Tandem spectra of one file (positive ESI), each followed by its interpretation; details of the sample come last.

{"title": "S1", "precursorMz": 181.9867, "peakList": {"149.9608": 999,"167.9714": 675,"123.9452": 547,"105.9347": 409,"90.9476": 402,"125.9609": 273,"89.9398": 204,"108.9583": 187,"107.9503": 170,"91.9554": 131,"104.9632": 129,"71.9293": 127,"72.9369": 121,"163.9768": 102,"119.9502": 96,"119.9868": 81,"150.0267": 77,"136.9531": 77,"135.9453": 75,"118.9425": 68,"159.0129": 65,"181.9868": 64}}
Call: Reads as inorganic or metal-containing ion. Confidence 0.80. Observed at 89 s.

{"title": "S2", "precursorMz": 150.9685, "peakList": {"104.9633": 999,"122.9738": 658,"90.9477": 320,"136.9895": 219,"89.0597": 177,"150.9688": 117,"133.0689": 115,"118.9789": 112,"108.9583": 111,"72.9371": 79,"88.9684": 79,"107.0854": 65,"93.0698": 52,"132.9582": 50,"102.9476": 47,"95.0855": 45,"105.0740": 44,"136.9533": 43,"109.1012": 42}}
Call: Reads as inorganic or metal-containing ion. Confidence 0.80. Observed at 90 s.

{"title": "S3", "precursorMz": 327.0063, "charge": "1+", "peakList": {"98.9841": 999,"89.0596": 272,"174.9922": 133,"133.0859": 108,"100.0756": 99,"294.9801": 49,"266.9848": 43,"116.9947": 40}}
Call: The ion is C9H19Cl3O4P+. This scan alone may not settle the call. Confidence 0.92. Observed at 90 s.
Assigned peaks: 294.9801 C8H15Cl3O3P+
Ranked candidates for C9H18Cl3O4P [M+H]+: Tris(1-chloro-2-propyl)phosphate, CC(CCl)OP(=O)(OC(C)CCl)OC(C)CCl: 0.22 | bis(1-chloropropan-2-yl) 2-chloropropyl phosphate, CC(Cl)COP(=O)(OC(C)CCl)OC(C)CCl: 0.04 | Tris(2-chloropropyl) phosphate, CC(Cl)COP(=O)(OCC(C)Cl)OCC(C)Cl: 0.03 | not listed: 0.71

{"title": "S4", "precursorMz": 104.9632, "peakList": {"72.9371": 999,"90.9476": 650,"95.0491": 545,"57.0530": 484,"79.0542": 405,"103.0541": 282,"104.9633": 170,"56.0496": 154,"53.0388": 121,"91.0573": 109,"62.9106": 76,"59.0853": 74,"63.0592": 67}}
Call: Probably not a sample metabolite as such: iron adduct ion, FeCH5O2+. Confidence 0.97. Observed at 93 s.

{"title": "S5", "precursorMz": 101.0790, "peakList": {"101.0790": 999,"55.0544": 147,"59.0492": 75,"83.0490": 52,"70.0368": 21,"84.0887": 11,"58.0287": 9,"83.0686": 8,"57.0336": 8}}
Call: Losses from the precursor: CH5N to 70.0368. Observed at 94 s.

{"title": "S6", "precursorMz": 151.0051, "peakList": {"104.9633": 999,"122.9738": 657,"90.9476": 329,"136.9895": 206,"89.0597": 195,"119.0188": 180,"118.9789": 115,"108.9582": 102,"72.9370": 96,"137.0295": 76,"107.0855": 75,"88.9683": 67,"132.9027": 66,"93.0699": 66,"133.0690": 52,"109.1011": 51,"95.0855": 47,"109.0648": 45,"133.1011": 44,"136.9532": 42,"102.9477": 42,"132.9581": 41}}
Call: Reads as inorganic or metal-containing ion. Confidence 0.80. Observed at 96 s.

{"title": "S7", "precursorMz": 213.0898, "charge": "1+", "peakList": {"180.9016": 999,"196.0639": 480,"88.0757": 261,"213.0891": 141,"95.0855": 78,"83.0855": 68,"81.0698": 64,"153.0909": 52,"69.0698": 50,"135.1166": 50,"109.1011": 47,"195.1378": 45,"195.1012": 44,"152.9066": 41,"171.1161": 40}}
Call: Losses from the precursor: NH3 to 196.0639. Small ions: 95.0855 C7H11+, 88.0757 C4H10NO+, 83.0855 C6H11+, 81.0698 C6H9+. Observed at 97 s.

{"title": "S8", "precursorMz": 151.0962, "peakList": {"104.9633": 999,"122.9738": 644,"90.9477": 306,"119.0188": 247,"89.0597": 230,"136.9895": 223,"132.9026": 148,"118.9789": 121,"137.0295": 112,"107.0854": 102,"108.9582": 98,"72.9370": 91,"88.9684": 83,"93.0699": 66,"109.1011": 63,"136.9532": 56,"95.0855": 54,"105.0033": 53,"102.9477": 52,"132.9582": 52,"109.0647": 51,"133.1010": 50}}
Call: C6H15O4+; most likely C6H14O4 as [M+H]+. No structure assigned. Much of the strong signal is not assigned to this ion. Observed at 99 s.

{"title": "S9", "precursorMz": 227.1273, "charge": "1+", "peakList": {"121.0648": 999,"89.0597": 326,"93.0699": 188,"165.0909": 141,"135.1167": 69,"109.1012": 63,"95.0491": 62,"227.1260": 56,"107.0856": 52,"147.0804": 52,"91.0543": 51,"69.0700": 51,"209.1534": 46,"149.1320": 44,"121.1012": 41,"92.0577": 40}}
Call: C12H19O4+; most likely C12H18O4 as [M+H]+. No structure assigned. Confidence 0.82. Observed at 100 s.
Assigned peaks: 227.1260 C12H19O4+ (precursor) | 165.0909 C10H13O2+ | 149.1320 C11H17+ | 147.0804 C10H11O+ | 135.1167 C10H15+ | 121.1012 C9H13+ | 121.0648 C8H9O+ | 109.1012 C8H13+ | 107.0856 C8H11+ | 95.0491 C6H7O+ | 93.0699 C7H9+ | 91.0543 C7H7+ | 89.0597 C4H9O2+ | 69.0700 C5H9+
Ranked candidates for C12H18O4 [M+H]+: 2-[2-(2-phenoxyethoxy)ethoxy]ethanol, OCCOCCOCCOc1ccccc1: 0.43 | not listed: 0.57

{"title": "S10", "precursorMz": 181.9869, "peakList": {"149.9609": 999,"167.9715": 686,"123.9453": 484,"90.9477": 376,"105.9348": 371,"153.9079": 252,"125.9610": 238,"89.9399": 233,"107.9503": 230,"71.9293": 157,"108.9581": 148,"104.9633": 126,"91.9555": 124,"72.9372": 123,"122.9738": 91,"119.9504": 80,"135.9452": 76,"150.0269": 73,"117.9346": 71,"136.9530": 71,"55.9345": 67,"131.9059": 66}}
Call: Reads as inorganic or metal-containing ion. Confidence 0.80. Observed at 101 s.

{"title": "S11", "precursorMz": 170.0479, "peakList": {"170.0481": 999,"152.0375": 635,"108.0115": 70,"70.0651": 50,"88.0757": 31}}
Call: [M+H]+ of C4H11NO4S; best candidate, uncertain: 2-(2-hydroxyethylamino)ethanesulfonic acid, O=S(=O)(O)CCNCCO. Confidence 0.58. Observed at 101 s.
Assigned peaks: 170.0481 C4H12NO4S+ (precursor) | 152.0375 C4H10NO3S+ | 108.0115 C2H6NO2S+ | 88.0757 C4H10NO+ | 70.0651 C4H8N+
Ranked candidates for C4H11NO4S [M+H]+: 2-(2-hydroxyethylamino)ethanesulfonic acid, O=S(=O)(O)CCNCCO: 0.58 | not listed: 0.42

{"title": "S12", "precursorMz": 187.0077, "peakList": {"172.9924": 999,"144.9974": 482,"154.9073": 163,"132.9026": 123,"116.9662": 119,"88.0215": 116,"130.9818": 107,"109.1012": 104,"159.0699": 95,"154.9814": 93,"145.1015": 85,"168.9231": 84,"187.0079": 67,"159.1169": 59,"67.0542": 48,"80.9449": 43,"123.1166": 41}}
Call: Losses from the precursor: C2H2O to 144.9974. Observed at 101 s.

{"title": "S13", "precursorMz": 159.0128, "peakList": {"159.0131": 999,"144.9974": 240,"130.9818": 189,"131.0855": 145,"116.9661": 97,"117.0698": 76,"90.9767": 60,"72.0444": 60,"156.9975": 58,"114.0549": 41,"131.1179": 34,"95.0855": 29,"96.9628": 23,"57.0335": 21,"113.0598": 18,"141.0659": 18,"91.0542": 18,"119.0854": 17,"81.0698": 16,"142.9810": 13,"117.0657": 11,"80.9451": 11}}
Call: Losses from the precursor: C2H4 to 130.9818, C3H6 to 116.9661. Small ions: 57.0335 C3H5O+. Observed at 102 s.

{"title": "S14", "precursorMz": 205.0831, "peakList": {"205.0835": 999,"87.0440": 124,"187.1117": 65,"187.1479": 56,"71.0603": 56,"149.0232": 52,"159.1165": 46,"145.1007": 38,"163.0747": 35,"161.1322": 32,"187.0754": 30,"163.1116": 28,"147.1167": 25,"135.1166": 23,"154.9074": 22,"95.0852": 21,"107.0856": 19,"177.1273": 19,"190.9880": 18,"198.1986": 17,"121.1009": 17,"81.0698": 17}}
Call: The ion is C10H14NaO3+. This ion alone may not settle the call. Observed at 102 s.

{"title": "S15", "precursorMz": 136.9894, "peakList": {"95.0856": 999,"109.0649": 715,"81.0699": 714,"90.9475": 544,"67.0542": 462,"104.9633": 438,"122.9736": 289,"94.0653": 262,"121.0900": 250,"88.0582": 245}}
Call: Probably not a sample metabolite as such: iron adduct ion, FeC2H9O3+. Confidence 0.97. Observed at 105 s.

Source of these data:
Mass spectrometer: Q Exactive HF
Sample: material: river surface water; method: LC-HRMS Q Exactive HF, positive mode; extract: solid-phase extraction (HLB disk), acetonitrile/water 10:90; setting: river, Luxembourg monitoring
Title: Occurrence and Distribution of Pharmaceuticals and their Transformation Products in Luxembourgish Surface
